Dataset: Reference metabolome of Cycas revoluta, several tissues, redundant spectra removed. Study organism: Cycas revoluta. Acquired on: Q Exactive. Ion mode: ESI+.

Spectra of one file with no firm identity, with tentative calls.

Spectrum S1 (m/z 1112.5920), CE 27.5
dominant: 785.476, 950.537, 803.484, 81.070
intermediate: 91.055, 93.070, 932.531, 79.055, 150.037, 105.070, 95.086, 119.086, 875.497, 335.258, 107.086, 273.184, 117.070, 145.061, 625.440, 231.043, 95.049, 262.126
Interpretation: Mass differences fit C6H12O6 to 932.531. By mass alone: 93.070 C7H9+, 91.055 C7H7+, 81.070 C6H9+. Commonly read as 91.055 (benzyl or tropylium), though other structures fit.

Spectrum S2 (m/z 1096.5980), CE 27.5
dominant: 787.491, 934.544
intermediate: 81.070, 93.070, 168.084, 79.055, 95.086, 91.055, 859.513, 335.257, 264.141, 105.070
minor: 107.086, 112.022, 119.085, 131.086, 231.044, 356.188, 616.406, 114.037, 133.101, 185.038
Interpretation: Mass differences fit C6H10O5 to 934.544. By mass alone: 93.070 C7H9+, 81.070 C6H9+, 79.055 C6H7+.

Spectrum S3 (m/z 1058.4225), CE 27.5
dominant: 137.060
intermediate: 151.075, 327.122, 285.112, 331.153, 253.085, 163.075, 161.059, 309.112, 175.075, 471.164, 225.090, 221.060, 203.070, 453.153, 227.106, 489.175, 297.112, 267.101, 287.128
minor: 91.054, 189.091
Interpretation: Ion formula probably C52H68NO22+.

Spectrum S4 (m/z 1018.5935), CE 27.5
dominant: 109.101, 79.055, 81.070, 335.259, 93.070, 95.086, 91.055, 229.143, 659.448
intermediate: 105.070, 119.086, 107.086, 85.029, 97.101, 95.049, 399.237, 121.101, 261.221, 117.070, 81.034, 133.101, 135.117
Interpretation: Ion formula probably C51H88NO19+.

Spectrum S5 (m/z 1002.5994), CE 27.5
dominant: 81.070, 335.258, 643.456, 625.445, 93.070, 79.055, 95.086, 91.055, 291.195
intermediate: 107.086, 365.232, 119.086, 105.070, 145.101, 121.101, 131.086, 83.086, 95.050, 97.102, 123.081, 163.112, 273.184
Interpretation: C51H88NO18+; most likely C51H84O18 as [M+NH4]+. No structure assigned.
